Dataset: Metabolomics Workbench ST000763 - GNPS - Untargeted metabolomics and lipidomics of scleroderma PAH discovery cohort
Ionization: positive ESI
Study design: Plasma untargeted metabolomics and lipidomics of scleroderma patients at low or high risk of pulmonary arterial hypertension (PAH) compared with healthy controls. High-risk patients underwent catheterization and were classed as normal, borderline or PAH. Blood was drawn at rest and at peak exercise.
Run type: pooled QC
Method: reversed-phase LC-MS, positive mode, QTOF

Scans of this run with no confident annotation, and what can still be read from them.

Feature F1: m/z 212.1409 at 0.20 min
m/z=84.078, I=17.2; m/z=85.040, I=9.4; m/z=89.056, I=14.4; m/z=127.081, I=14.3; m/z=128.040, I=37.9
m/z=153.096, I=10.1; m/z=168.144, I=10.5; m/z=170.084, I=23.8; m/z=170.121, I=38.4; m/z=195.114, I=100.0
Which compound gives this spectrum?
Losses from the precursor: NH3 to 195.114. By mass alone: 85.040 C3H5N2O+. No formula scored well. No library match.

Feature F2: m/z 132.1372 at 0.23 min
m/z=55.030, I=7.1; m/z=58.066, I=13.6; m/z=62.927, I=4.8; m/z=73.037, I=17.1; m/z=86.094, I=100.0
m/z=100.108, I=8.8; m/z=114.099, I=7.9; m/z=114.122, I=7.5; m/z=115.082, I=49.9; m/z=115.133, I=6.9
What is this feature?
By mass alone: 58.066 C3H8N+. No formula scored well. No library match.

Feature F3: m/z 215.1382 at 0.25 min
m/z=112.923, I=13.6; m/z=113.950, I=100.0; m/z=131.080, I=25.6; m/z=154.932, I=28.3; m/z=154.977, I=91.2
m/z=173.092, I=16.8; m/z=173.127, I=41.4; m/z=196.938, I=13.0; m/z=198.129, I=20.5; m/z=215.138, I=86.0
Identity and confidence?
Best ion formula, uncertain: C10H19N2O3+. This ion alone may not settle the call. Some main peaks are unassigned, so the spectrum may be mixed.

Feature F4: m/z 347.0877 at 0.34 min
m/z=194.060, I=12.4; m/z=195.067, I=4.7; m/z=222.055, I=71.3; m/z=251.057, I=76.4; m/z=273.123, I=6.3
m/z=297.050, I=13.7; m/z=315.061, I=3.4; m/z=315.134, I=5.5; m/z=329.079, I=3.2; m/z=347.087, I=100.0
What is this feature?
[M+H]+ of C16H14N2O7; a weak lead is COC(=O)c1c(C)nc(CO)c(C(=O)O)c1-c1ccccc1[N+](=O)[O-] or something close to it. Class: Benzene and substituted derivatives. Estimated probability 0.52.
Fragment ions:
  m/z 194.060 C13H8NO+ loss of C3H7NO6
  m/z 222.055 C14H8NO2+ loss of C2H7NO5
  m/z 251.057 C15H9NO3+•
  m/z 297.050 C15H9N2O5+ loss of CH6O2
  m/z 315.061 C15H11N2O6+ loss of CH4O
  m/z 329.079 C16H13N2O6+ loss of H2O
  m/z 347.087 precursor
Candidates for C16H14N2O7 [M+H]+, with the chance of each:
  COC(=O)c1c(C)nc(CO)c(C(=O)O)c1-c1ccccc1[N+](=O)[O-]: 0.35
  COC(=O)c1c(C)nc(CO)c(C(=O)O)c1-c1cccc([N+](=O)[O-])c1 (in silico): 0.04
  not listed: 0.61

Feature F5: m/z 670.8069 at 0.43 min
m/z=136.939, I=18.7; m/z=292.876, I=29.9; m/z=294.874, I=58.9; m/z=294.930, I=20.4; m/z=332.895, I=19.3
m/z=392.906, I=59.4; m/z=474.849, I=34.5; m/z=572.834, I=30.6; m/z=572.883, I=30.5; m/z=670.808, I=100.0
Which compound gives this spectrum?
Likely inorganic or metal-containing ion. Estimated probability 0.80.

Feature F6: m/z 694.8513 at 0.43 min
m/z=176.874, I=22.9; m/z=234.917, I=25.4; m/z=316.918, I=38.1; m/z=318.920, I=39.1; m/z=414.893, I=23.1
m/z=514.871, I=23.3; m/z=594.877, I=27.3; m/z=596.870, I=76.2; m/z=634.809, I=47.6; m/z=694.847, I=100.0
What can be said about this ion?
Likely inorganic or metal-containing ion. Estimated probability 0.80.

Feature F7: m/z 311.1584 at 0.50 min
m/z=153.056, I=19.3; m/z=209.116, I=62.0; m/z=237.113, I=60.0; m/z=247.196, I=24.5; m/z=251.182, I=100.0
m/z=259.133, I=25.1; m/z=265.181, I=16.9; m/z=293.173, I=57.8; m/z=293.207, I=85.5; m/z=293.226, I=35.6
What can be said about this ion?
No formula scored well. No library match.

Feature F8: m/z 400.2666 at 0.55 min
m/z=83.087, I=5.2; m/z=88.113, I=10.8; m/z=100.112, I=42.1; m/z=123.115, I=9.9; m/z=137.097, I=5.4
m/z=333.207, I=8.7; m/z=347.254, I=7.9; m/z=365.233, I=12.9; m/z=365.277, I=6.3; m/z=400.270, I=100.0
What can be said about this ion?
By mass alone: 137.097 C9H13O+, 100.112 C6H14N+, 88.113 C5H14N+. Candidate ion formulas, none certain: C21H38NO6+ (score 0.10, explains 52%). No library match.

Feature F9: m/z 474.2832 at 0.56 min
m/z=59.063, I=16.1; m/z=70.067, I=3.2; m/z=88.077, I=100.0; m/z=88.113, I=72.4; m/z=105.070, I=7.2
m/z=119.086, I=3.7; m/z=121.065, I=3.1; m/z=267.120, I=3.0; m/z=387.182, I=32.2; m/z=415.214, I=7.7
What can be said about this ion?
By mass alone: 105.070 C8H9+, 88.113 C5H14N+, 88.077 C4H10NO+. Candidate ion formulas, none certain: C27H40NO6+ (score 0.33, explains 82%). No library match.

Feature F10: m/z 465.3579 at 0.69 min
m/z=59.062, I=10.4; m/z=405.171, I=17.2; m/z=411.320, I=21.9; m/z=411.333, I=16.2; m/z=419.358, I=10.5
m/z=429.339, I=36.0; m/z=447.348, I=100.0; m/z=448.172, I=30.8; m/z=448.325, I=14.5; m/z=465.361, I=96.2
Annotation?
Best ion formula, uncertain: C28H49O5+. Estimated probability 0.88.
Fragment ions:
  m/z 429.339 C28H45O3+ loss of 2 H2O
  m/z 447.348 C28H47O4+ loss of H2O
  m/z 465.361 precursor

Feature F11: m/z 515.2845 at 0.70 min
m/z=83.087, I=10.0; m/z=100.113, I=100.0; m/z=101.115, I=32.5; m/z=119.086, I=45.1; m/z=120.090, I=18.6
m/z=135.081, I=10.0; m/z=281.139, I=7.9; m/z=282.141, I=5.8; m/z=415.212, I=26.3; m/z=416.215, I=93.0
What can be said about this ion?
By mass alone: 119.086 C9H11+, 100.113 C6H14N+. No formula scored well. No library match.

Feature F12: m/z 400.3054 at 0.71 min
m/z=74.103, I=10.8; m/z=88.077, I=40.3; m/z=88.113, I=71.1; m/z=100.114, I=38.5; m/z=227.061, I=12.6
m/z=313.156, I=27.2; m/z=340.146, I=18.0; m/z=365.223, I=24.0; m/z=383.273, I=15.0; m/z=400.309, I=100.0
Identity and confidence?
Best ion formula, uncertain: C22H42NO5+.

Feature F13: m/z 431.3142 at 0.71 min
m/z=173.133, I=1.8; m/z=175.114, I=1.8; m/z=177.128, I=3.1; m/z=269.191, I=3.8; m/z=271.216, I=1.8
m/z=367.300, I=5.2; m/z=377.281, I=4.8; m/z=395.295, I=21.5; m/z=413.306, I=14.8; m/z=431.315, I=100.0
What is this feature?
Likely CC(CCCC(C)C1CCC2C3C(O)CC4=CC(=O)CCC4(C)C3CCC12C)C(=O)O (C27H42O4, [M+H]+). Class: Steroids and steroid derivatives. Estimated probability 0.82.
Fragment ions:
  m/z 173.133 C13H17+
  m/z 177.128 C12H17O+
  m/z 269.191 C19H25O+ loss of C8H18O3
  m/z 367.300 C26H39O+ loss of CH2O2 + H2O
  m/z 377.281 C27H37O+ loss of 3 H2O
  m/z 395.295 C27H39O2+ loss of 2 H2O
  m/z 413.306 C27H41O3+ loss of H2O
  m/z 431.315 precursor
Candidates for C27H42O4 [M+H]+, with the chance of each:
  CC(CCCC(C)C1CCC2C3C(O)CC4=CC(=O)CCC4(C)C3CCC12C)C(=O)O: 0.82
  CC(CCCC(C)C1C(O)CC2C3CC=C4CC(=O)CCC4(C)C3CCC21C)C(=O)O: 0.03
  not listed: 0.15

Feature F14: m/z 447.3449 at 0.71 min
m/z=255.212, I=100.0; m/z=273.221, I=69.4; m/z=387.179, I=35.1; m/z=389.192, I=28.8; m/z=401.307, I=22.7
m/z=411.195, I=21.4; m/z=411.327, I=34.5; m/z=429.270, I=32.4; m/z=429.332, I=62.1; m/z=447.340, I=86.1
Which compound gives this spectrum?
Ion C28H47O4+, likely [M+H]+ of C28H46O4; structure open.

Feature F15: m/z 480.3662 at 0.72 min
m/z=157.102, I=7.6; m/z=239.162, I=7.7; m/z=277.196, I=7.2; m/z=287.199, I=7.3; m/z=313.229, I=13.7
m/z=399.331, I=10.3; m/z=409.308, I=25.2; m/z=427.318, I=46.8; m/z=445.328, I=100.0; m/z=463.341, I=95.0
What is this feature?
Best ion formula, uncertain: C28H50NO5+. Class: Steroids and steroid derivatives. Estimated probability 0.80.
Fragment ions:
  m/z 157.102 C12H13+
  m/z 409.308 C28H41O2+ loss of H9NO3
  m/z 427.318 C28H43O3+ loss of 2 H2O + NH3
  m/z 445.328 C28H45O4+ loss of H2O + NH3
  m/z 463.341 C28H47O5+ loss of NH3

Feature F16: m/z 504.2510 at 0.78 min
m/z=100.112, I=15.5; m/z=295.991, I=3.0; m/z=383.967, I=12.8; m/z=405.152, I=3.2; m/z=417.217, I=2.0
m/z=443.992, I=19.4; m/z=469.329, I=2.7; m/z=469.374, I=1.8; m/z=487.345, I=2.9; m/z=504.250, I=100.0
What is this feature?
By mass alone: 100.112 C6H14N+. No formula scored well. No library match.

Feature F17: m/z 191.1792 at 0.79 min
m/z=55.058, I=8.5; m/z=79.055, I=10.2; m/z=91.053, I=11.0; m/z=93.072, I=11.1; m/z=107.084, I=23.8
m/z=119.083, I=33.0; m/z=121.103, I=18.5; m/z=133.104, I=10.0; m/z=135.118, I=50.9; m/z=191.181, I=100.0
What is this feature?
Losses from the precursor: C4H8 to 135.118. By mass alone: 135.118 C10H15+, 79.055 C6H7+. No formula scored well. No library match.

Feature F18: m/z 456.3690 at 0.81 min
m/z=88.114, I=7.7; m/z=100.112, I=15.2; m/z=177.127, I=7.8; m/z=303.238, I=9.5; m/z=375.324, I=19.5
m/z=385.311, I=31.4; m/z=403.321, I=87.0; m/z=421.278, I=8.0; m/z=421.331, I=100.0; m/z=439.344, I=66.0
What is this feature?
Ion C26H50NO5+, likely [M+NH4]+ of C26H46O5; structure open. Estimated probability 0.84.
Fragment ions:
  m/z 177.127 C12H17O+
  m/z 375.324 C25H43O2+ loss of CH7NO3
  m/z 385.311 C26H41O2+ loss of H9NO3
  m/z 403.321 C26H43O3+ loss of 2 H2O + NH3
  m/z 421.331 C26H45O4+ loss of H2O + NH3
  m/z 439.344 C26H47O5+ loss of NH3

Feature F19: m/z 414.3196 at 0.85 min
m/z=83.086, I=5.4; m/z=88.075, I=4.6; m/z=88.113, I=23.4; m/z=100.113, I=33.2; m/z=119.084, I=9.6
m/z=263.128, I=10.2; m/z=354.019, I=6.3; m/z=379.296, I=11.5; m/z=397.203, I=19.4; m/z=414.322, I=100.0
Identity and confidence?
By mass alone: 100.113 C6H14N+, 88.113 C5H14N+, 88.075 C4H10NO+, 83.086 C6H11+. No formula scored well. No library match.

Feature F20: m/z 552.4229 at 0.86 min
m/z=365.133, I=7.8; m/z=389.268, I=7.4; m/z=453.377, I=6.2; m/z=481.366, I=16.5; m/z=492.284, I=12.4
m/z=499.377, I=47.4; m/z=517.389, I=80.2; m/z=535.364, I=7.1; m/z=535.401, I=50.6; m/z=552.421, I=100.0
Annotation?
Losses from the precursor: H2O + NH3 to 517.389. No formula scored well. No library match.

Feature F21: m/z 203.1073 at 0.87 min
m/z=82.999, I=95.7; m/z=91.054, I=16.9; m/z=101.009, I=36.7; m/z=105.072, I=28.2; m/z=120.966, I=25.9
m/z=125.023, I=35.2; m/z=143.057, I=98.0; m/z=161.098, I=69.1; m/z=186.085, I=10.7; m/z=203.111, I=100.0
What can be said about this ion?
Losses from the precursor: C2H2O to 161.098. By mass alone: 91.054 C7H7+. Often a marker: 91.054 (benzyl or tropylium); isomers are possible. No formula scored well. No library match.

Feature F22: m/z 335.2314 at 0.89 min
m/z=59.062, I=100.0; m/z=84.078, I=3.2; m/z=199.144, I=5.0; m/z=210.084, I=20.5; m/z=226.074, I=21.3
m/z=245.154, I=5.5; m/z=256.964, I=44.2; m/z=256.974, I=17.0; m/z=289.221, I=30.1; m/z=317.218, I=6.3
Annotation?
Best ion formula, uncertain: C19H31N2O3+. This ion alone may not settle the call.

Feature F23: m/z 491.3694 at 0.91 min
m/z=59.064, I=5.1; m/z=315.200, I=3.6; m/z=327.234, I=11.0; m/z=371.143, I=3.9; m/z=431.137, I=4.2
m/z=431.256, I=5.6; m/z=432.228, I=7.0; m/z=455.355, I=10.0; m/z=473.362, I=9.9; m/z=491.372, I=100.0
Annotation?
Best ion formula, uncertain: C30H51O5+. A better scan would help confirm this.

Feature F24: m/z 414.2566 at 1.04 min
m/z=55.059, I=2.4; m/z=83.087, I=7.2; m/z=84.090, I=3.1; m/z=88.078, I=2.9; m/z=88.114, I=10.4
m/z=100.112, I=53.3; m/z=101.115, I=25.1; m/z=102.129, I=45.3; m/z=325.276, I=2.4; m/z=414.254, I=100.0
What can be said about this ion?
By mass alone: 102.129 C6H16N+, 100.112 C6H14N+. No formula scored well. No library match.

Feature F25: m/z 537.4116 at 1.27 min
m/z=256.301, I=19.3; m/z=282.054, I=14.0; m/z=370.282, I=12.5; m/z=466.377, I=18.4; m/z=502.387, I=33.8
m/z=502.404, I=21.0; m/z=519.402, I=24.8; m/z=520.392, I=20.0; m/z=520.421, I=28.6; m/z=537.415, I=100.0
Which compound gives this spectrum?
Losses from the precursor: H2O to 519.402. No formula scored well. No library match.

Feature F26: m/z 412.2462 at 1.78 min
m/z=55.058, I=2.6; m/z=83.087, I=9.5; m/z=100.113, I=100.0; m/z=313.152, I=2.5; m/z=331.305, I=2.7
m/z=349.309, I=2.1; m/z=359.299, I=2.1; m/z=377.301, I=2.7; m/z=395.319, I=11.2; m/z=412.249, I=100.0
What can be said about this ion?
By mass alone: 100.113 C6H14N+. Candidate ion formulas, none certain: C25H34NO4+ (score 0.31, explains 39%); C18H39NO7P+ (score 0.15, explains 39%). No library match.

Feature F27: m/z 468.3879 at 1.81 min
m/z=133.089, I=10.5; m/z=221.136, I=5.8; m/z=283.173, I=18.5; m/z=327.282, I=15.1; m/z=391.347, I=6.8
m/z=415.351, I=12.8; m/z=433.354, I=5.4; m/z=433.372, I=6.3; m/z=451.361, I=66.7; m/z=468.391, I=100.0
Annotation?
Ion C24H54NO7+, likely [M+NH4]+ of C24H50O7; structure open. Class: Organooxygen compounds. A better scan would help confirm this. Estimated probability 0.91.
Fragment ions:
  m/z 283.173 C12H27O7+ loss of C12H27N
  m/z 433.354 C24H49O6+ loss of H2O + NH3
  m/z 451.361 C24H51O7+ loss of NH3
  m/z 468.391 precursor
Candidates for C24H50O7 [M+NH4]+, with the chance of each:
  Hexaethylene glycol monododecyl ether, CCCCCCCCCCCCOCCOCCOCCOCCOCCOCCO: 0.41
  CCCCCCCCCCC(C)OCCOCCOCCOCCOCCOCCO (in silico): 0.04
  CCCCCCCC(CCCC)OCCOCCOCCOCCOCCOCCO: 0.03
  not listed: 0.52

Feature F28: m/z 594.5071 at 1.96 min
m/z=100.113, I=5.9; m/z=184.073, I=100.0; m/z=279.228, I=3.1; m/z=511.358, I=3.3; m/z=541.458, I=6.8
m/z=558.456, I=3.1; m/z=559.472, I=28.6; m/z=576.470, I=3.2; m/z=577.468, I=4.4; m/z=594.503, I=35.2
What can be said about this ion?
Losses from the precursor: H2O + NH3 to 559.472. By mass alone: 100.113 C6H14N+. No formula scored well. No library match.

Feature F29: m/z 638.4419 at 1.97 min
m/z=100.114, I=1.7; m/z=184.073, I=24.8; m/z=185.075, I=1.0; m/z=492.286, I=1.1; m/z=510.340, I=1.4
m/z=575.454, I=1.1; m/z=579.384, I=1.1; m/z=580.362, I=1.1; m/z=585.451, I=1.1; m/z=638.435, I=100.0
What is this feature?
Ion C32H65NO9P+, likely [M+H]+ of C32H64NO9P; structure open. Class: Glycerophospholipids. Estimated probability 0.82.
Fragment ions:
  m/z 184.073 C5H15NO4P+
  m/z 580.362 C28H55NO9P+ loss of C4H10
  m/z 638.435 precursor

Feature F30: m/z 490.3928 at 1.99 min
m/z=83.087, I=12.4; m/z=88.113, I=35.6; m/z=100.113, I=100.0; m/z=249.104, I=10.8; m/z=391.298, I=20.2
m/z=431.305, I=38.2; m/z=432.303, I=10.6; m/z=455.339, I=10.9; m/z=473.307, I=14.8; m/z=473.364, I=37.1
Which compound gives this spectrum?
By mass alone: 100.113 C6H14N+, 88.113 C5H14N+. Candidate ion formulas, none certain: C27H56NO4S+ (score 0.16, explains 60%). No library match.
